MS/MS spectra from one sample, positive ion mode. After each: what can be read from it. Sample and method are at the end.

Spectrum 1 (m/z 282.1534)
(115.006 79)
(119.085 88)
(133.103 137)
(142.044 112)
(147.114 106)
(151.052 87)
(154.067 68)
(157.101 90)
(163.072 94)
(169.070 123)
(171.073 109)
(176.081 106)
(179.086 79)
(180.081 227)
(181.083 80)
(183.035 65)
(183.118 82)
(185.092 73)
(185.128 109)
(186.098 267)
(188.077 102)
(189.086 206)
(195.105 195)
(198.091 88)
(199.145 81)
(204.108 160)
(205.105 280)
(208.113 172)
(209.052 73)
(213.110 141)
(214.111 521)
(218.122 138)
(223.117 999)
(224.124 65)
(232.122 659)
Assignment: Fragments with one fitting formula: 119.085 C9H11+. Retention 5.7 min.

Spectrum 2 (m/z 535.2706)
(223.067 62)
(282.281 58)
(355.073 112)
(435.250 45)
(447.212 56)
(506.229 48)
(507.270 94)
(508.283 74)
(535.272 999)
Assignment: Likely siloxane background ion. This scan alone may not settle the call. Confidence 0.90. Retention 8.9 min.

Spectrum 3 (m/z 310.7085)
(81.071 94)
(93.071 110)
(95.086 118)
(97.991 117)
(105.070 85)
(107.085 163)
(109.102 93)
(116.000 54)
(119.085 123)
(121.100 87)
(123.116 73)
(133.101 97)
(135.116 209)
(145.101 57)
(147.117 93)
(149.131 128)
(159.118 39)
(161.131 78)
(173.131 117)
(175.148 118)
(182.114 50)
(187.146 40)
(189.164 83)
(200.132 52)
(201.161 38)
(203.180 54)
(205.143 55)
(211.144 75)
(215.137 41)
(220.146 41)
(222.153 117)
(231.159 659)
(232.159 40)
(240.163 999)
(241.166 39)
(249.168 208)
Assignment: Fragments with one fitting formula: 109.102 C8H13+, 107.085 C8H11+, 105.070 C8H9+, 95.086 C7H11+, 93.071 C7H9+. Retention 7.7 min.

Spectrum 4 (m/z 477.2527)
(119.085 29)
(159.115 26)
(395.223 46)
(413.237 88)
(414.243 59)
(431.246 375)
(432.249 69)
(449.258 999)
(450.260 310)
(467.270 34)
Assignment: Mass differences fit CO to 449.258, CH2O2 to 431.246. Retention 5.9 min.

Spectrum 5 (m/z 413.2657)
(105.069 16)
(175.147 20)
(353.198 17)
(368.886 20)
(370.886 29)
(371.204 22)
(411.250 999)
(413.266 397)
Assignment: The ion is C24H38NaO4+. Retention 6.3 min.

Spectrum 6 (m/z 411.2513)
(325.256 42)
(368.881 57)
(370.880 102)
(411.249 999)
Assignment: Tentative composition C24H36NaO4+. Retention 6.3 min.

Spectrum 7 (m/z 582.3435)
(142.938 87)
(146.059 999) <C9H8NO+>
(147.063 76)
(147.117 50) <C11H15+>
(174.055 661) <C10H8NO2+>
(175.059 72)
(192.065 977) <C10H10NO3+>
(193.068 166)
(199.150 67)
(228.179 48)
(245.160 71)
(355.263 900) <C24H35O2+>
(356.270 169) <C24H36O2+•>
Assignment: Tentative composition C34H48NO7+. This scan alone may not settle the call. Confidence 0.68. Retention 6.6 min.
Chance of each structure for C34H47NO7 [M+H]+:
  0.14 CC(CCC(=O)O)C1CCC2C3C(O)CC4CC(OC(=O)CC5C(=O)Nc6ccccc65)CCC4(C)C3CC(O)C12C (in silico)
  0.86 something else

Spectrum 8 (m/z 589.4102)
(95.085 128) <C7H11+>
(109.100 107) <C8H13+>
(121.098 93)
(135.117 166) <C10H15+>
(145.098 100)
(147.118 87)
(149.131 67) <C11H17+>
(153.122 71)
(161.129 142)
(163.146 213)
(171.116 82) <C13H15+>
(173.131 99) <C13H17+>
(175.146 128)
(177.164 74) <C13H21+>
(187.147 169) <C14H19+>
(189.165 131) <C14H21+>
(199.145 157)
(201.165 230) <C15H21+>
(202.169 86)
(203.178 127) <C15H23+>
(207.174 106) <C14H23O+>
(215.176 87)
(219.174 304) <C15H23O+>
(221.188 132) <C15H25O+>
(233.189 92) <C16H25O+>
(245.187 230)
(246.192 69)
(255.211 126) <C19H27+>
(273.221 94) <C19H29O+>
(299.235 87) <C21H31O+>
(409.347 105) <C29H45O+>
(421.346 999) <C30H45O+>
(422.348 303)
(423.357 83)
(439.355 658) <C30H47O2+>
(440.364 149) <C30H48O2+•>
Assignment: Likely formula C35H56O7 ([M+H]+, ion C35H57O7+). Confidence 0.76. Retention 6.0 min.

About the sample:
Source: Mus musculus
Acquired on: maXis
Study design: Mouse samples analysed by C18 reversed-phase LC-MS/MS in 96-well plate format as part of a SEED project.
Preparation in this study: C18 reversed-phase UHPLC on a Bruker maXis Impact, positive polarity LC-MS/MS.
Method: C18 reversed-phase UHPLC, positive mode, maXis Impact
Data set: SEED - select analysis files
